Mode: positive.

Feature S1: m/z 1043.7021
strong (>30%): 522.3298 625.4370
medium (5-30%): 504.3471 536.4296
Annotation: Ion formula C52H105N2O14P2+; adduct and structure open. A better scan would help confirm this. Much of the strong signal is not assigned to this ion. RT = 473 s

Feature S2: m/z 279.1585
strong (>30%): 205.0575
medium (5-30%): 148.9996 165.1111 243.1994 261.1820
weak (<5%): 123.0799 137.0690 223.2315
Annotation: Ion formula C16H23O4+; adduct and structure open. A better scan would help confirm this. Much of the strong signal is not assigned to this ion. RT = 476 s

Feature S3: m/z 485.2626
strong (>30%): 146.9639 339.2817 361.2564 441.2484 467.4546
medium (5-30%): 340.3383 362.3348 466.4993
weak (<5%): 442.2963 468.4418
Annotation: Ion formula C23H43NaO7P+; adduct and structure open. A better scan would help confirm this. RT = 476 s

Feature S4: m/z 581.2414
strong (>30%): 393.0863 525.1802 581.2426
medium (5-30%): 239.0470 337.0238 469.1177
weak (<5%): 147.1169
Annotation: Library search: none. Candidate ion formulas, none certain: C29H43O8P2+ (100% of fragment height); C23H42NaO15+ (100% of fragment height). Mass differences fit C4H8 to 525.1802. Low-mass fragments fit 147.1169 C11H15+. RT = 482 s

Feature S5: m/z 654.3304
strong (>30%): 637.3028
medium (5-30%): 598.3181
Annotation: Likely formula C33H50O8P2 ([M+NH4]+, ion C33H54NO8P2+). A better scan would help confirm this. RT = 493 s.
Peak formulas, by exact mass: 598.3181 C31H52O7P2+•; 637.3028 C33H51O8P2+ loss of NH3
Structure candidates for C33H50O8P2 [M+NH4]+, most likely first: CC(C)(C)c1ccc(OP2(=O)OCC3(CO2)COP(=O)(Oc2ccc(C(C)(C)C)cc2C(C)(C)C)OC3)c(C(C)(C)C)c1 (0.28); something else (0.72)

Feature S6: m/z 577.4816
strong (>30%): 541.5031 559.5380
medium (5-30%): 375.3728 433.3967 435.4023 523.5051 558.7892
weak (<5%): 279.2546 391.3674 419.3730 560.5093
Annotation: Ion formula C36H65O5+; adduct and structure open. A better scan would help confirm this. Much of the strong signal is not assigned to this ion. RT = 494 s

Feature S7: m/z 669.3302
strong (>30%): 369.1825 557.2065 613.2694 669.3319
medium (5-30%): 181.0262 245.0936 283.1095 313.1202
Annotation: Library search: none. Candidate ion formulas, none certain: C41H46N2NaO5+ (100% of fragment height). Mass differences fit C4H8 to 613.2694. RT = 495 s

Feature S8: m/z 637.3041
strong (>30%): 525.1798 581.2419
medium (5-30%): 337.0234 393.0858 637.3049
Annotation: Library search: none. Candidate ion formulas, none certain: C27H50NaO15+ (100% of fragment height). Mass differences fit C4H8 to 581.2419. RT = 497 s

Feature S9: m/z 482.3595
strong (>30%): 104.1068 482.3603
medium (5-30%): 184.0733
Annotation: Likely the lipid LPC O-16:0 (C24H52NO6P, [M+H]+). RT = 498 s.
Peak formulas, by exact mass: 104.1068 C5H14NO+; 184.0733 C5H15NO4P+; 482.3603 precursor

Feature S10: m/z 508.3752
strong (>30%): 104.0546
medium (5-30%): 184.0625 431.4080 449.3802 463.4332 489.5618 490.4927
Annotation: Tentative composition C26H55NO6P+. A better scan would help confirm this. Much of the strong signal is not assigned to this ion. RT = 511 s

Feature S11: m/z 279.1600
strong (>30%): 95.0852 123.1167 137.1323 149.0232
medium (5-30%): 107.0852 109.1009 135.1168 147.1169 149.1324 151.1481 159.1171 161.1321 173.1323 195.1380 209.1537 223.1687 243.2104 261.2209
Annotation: Likely formula C16H22O4 ([M+H]+, ion C16H23O4+). Likely class: Benzene and substituted derivatives. RT = 511 s.
Peak formulas, by exact mass: 95.0852 C7H11+; 107.0852 C8H11+; 109.1009 C8H13+; 123.1167 C9H15+; 135.1168 C10H15+; 137.1323 C10H17+; 147.1169 C11H15+; 149.0232 C8H5O3+; 149.1324 C11H17+; 151.1481 C11H19+; 159.1171 C12H15+; 161.1321 C12H17+; 173.1323 C13H17+; 195.1380 C12H19O2+ loss of C4H4O2; 209.1537 C13H21O2+ loss of C3H2O2; 223.1687 C14H23O2+ loss of C2O2
Structure candidates for C16H22O4 [M+H]+, most likely first: Dibutyl phthalate, CCCCOC(=O)c1ccccc1C(=O)OCCCC (0.30); Diisobutyl phthalate, CC(C)COC(=O)c1ccccc1C(=O)OCC(C)C (0.10); MEHP, CCCCC(CC)COC(=O)c1ccccc1C(=O)O (0.04); something else (0.56)

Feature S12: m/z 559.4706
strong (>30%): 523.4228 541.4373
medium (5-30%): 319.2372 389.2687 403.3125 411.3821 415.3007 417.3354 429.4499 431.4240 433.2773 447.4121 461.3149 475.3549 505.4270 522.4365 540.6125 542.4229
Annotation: Ion formula C36H63O4+; adduct and structure open. A better scan would help confirm this. Much of the strong signal is not assigned to this ion. RT = 512 s

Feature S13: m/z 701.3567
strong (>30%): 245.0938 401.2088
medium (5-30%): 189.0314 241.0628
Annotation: Tentative composition C35H59O10P2+. RT = 515 s.
Peak formulas, by exact mass: 189.0314 C7H10O4P+; 241.0628 C11H14O4P+; 245.0938 C11H18O4P+; 401.2088 C20H34O6P+

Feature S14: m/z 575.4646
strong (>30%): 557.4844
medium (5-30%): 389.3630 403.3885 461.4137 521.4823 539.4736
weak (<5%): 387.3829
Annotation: Ion formula C36H63O5+; adduct and structure open. A better scan would help confirm this. Much of the strong signal is not assigned to this ion. RT = 523 s

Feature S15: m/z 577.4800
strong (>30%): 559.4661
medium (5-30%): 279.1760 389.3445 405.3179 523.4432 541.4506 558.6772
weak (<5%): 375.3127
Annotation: Ion formula C36H65O5+; adduct and structure open. A better scan would help confirm this. RT = 524 s

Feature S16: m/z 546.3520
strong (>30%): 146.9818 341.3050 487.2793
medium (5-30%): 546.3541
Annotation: Likely the lipid LPC 18:0 (C26H54NO7P, [M+Na]+). RT = 528 s.
Peak formulas, by exact mass: 146.9818 C2H5NaO4P+; 341.3050 C21H41O3+; 487.2793 C23H45NaO7P+ loss of C3H9N; 546.3541 precursor

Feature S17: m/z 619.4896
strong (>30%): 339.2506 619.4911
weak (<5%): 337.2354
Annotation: Tentative composition C36H68NaO6+. RT = 529 s.
Peak formulas, by exact mass: 337.2354 C18H34NaO4+; 339.2506 C18H36NaO4+; 619.4911 precursor

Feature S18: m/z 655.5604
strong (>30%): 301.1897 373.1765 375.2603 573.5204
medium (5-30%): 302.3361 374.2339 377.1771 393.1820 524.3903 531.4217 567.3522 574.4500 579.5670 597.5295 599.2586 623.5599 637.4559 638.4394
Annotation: Tentative composition C38H75N2O6+. RT = 531 s.
Peak formulas, by exact mass: 301.1897 C18H25N2O2+; 573.5204 C33H69N2O5+ loss of C5H6O

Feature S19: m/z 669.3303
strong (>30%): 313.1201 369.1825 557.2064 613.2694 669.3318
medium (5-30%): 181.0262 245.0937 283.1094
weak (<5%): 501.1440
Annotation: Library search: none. Candidate ion formulas, none certain: C41H46N2NaO5+ (100% of fragment height). Mass differences fit C4H8 to 613.2694. RT = 536 s

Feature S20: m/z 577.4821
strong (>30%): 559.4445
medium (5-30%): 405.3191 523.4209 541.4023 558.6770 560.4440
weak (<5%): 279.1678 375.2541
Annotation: Ion formula C36H65O5+; adduct and structure open. A better scan would help confirm this. Much of the strong signal is not assigned to this ion. RT = 547 s

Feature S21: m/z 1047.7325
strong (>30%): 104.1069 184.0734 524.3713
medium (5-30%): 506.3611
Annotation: Ion formula C52H109N2O14P2+; adduct and structure open. Likely class: Glycerophospholipids. RT = 552 s.
Peak formulas, by exact mass: 104.1069 C5H14NO+; 184.0734 C5H15NO4P+

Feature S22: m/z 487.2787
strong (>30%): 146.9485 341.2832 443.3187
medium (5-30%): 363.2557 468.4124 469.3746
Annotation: Tentative composition C23H45NaO7P+. A better scan would help confirm this. RT = 555 s

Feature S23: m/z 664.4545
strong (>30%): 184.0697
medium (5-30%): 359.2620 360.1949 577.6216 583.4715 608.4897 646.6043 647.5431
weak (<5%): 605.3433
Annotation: Tentative composition C34H67NO9P+. RT = 567 s

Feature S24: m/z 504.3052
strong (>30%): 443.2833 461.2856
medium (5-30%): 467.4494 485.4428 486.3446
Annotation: Ion formula C23H48NNaO7P+; adduct and structure open. A better scan would help confirm this. RT = 571 s

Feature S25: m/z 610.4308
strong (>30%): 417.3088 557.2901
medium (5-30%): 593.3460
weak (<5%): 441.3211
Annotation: Tentative composition C34H60NO8+. Likely class: Prenol lipids. A better scan would help confirm this. RT = 573 s.
Peak formulas, by exact mass: 441.3211 C25H45O6+

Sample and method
Sample origin: Homo sapiens
Acquired on: LTQ Velos ETD
Method: LC-MS/MS lipidomics, positive mode
Material: blood plasma
Clinical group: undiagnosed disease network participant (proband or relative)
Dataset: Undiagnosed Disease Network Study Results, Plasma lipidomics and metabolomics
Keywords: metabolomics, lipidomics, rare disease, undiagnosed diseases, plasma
